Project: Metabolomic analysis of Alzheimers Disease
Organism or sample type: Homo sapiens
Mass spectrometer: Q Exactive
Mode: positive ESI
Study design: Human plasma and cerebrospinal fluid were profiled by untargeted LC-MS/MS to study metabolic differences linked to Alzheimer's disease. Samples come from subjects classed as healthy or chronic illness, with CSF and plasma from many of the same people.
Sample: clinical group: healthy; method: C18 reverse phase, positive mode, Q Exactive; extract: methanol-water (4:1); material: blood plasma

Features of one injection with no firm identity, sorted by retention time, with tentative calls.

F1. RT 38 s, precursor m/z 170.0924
170.0925  39% <C7H12N3O2+ precursor>
153.0661  1%
126.1030  5% <C6H12N3+ loss of CO2>
125.0714  3%
124.0873  100% <C6H10N3+ loss of CH2O2>
109.0765  27% <C6H9N2+ loss of CH3NO2>
97.0767  4% <C5H9N2+ from *Cc1cn(C)cn1>
96.0688  12%
83.0611  5% <C4H7N2+ from *c1cn(C)cn1>
68.0504  1%
Call: [M+H]+ of C7H11N3O2, probably 1-Methyl-L-histidine, Cn1cnc(CC(N)C(=O)O)c1. Likely class: Carboxylic acids and derivatives. Estimated probability 0.79.
Chance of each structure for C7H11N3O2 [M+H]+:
- 1-Methyl-L-histidine, Cn1cnc(CC(N)C(=O)O)c1, p=79%
- 3-methylhistidine, Cn1cncc1CC(N)C(=O)O, p=4%
- not listed, p=17%

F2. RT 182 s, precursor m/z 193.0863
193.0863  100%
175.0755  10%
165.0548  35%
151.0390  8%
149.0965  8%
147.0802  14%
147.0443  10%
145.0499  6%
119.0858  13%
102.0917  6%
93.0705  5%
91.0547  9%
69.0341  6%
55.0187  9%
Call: Precursor loses H2O to 175.0755, C2H4 to 165.0548, CH2O2 to 147.0802, C2H2O3 to 119.0858. Low-mass fragments fit 149.0965 C10H13O+, 119.0858 C9H11+, 102.0917 C5H12NO+, 93.0705 C7H9+, 91.0547 C7H7+, 69.0341 C4H5O+. Often a marker: 91.0547 (benzyl or tropylium); isomers are possible. Formula: undetermined. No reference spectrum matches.

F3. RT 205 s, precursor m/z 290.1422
290.1420  100% <C13H24NO4S+ precursor>
273.1155  50%
244.1365  21%
212.1106  45% <C11H18NOS+ loss of C2H6O3>
186.1490  23% <C10H20NO2+ loss of C3H4O2S>
169.0682  19% <C9H13OS+ loss of C4H11NO3>
154.1228  34% <C9H16NO+ loss of C4H8O3S>
151.0577  22% <C9H11S+ loss of C4H13NO4>
135.0806  26% <C9H11O+ loss of C4H13NO3S>
132.0116  29% <C4H6NO2S+ loss of C9H18O2>
109.1016  16% <C8H13+ loss of C5H11NO4S>
97.0112  19% <C5H5S+ loss of C8H19NO4>
93.0704  22% <C7H9+ loss of C6H15NO4S>
86.0065  18% <C3H4NS+>
Call: Likely formula C13H23NO4S ([M+H]+, ion C13H24NO4S+). Likely class: Carboxylic acids and derivatives. Estimated probability 0.99.
Chance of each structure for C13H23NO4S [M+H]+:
- COC(=O)CCCCCCCC1NC(C(=O)O)CS1 (in silico), p=19%
- not listed, p=81%

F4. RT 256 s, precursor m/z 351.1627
351.1648  16% <C19H27O4S+ precursor>
253.1953  100% <C19H25+ loss of H2O4S>
225.1640  7% <C17H21+ loss of C2H6O4S>
211.1485  6% <C16H19+ loss of C3H8O4S>
197.1325  18% <C15H17+ loss of C4H10O4S>
173.1324  6% <C13H17+ loss of C6H10O4S>
159.1171  10% <C12H15+ loss of C7H12O4S>
157.1012  21% <C12H13+ loss of C7H14O4S>
145.1016  16% <C11H13+>
143.0859  7% <C11H11+>
121.1017  7% <C9H13+>
107.0861  6% <C8H11+>
101.0601  7% <C5H9O2+>
81.0706  12% <C6H9+>
Call: Ion formula probably C19H27O4S+. Estimated probability 0.54.

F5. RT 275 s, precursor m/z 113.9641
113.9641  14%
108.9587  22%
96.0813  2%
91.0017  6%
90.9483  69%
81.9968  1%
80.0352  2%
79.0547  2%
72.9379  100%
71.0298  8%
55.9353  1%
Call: Likely iron adduct ion: FeC2H4NO+. Estimated probability 0.97.

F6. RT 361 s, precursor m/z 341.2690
341.2690  64% <C20H37O4+ precursor>
305.2473  100%
277.2537  21% <C19H33O+ loss of CH2O2 + H2O>
135.1173  48% <C10H15+>
121.1015  59% <C9H13+>
109.1016  22% <C8H13+>
107.0860  31% <C8H11+>
97.1018  27% <C7H13+>
95.0863  44% <C7H11+>
93.0705  39% <C7H9+>
83.0863  23% <C6H11+>
81.0707  37% <C6H9+>
69.0707  25% <C5H9+>
67.0550  23% <C5H7+>
Call: Ion formula C20H37O4+; adduct and structure open. Estimated probability 1.00.

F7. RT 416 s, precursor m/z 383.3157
383.3181  48% <C23H43O4+ precursor>
347.2945  100%
329.2849  21% <C23H37O+ loss of 3 H2O>
135.1171  31% <C10H15+>
121.1014  56% <C9H13+>
109.1019  32% <C8H13+>
107.0859  29% <C8H11+>
97.1016  30% <C7H13+>
95.0860  42% <C7H11+>
93.0706  32% <C7H9+>
83.0861  31% <C6H11+>
81.0706  38% <C6H9+>
69.0707  23% <C5H9+>
67.0550  31% <C5H7+>
Call: Ion formula C23H43O4+; adduct and structure open. Estimated probability 0.99.
Chance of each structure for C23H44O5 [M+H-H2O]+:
- 12-hydroxytricosanedioic acid, O=C(O)CCCCCCCCCCC(O)CCCCCCCCCCC(=O)O, p=4%
- not listed, p=96%

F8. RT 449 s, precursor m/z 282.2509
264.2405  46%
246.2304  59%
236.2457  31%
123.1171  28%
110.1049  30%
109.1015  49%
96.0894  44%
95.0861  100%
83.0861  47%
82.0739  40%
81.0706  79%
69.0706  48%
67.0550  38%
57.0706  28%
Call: Ion formula C18H33O2+; adduct and structure open. What was isolated is the M+1 isotope of that ion. Estimated probability 0.93.

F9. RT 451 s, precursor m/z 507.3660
507.3642  32% <C28H52NaO6+ precursor>
423.9817  2%
394.2023  2%
339.2508  100% <C18H36NaO4+ loss of C10H16O2>
227.1256  12% <C10H20NaO4+>
128.9268  2%
73.9429  1%
Call: Ion formula probably C28H52NaO6+. Estimated probability 0.66.

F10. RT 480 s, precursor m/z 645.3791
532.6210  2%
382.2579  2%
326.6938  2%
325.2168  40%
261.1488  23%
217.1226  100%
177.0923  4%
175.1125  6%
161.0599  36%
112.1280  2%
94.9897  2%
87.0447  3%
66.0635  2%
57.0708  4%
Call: Formula candidates: C40H53O7+ 0.73. If right, neutral C40H52O7, [M+H]+. Under C40H53O7+: fragments: 325.2168 C22H29O2+, 261.1488 C16H21O3+, 217.1226 C14H17O2+, 177.0923 C11H13O2+, 175.1125 C12H15O+, 161.0599 C10H9O2+. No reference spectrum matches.

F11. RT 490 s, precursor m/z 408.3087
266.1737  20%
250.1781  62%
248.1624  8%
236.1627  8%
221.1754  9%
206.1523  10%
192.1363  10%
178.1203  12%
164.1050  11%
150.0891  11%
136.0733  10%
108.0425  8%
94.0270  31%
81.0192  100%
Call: Formula candidates: C22H43NNaO4+ 0.08. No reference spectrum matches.

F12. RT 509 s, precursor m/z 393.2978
393.2975  100% <C22H42NaO4+ precursor>
375.3261  26%
135.1172  30% <C10H15+>
121.1014  40% <C9H13+>
111.1174  12% <C8H15+>
109.1017  20% <C8H13+>
107.0862  15% <C8H11+>
97.1018  20% <C7H13+>
95.0861  43% <C7H11+>
93.0706  29% <C7H9+>
83.0863  31% <C6H11+>
81.0706  38% <C6H9+>
69.0707  28% <C5H9+>
67.0550  29% <C5H7+>
Call: Tentatively the lipid MG 19:1 (C22H42O4, [M+Na]+). Estimated probability 0.65.

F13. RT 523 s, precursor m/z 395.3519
149.1327  26% <C11H17+>
135.1169  39% <C10H15+>
123.1172  29% <C9H15+>
121.1016  45% <C9H13+>
109.1017  49% <C8H13+>
97.1017  48% <C7H13+>
95.0861  100% <C7H11+>
85.1019  31% <C6H13+>
83.0863  55% <C6H11+>
81.0706  89% <C6H9+>
71.0863  48% <C5H11+>
69.0707  52% <C5H9+>
67.0550  46% <C5H7+>
57.0708  61% <C4H9+>
Call: Tentatively the lipid MG 22:1 (C25H48O4, [M+H-H2O]+). Estimated probability 0.88.

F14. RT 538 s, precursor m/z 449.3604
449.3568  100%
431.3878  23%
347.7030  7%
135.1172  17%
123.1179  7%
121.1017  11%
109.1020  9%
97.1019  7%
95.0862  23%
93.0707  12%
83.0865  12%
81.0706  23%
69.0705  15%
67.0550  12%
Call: Low-mass fragments fit 135.1172 C10H15+, 123.1179 C9H15+, 121.1017 C9H13+, 109.1020 C8H13+, 97.1019 C7H13+, 95.0862 C7H11+, 93.0707 C7H9+, 83.0865 C6H11+, 81.0706 C6H9+, 69.0705 C5H9+, 67.0550 C5H7+. Formula: undetermined. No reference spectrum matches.
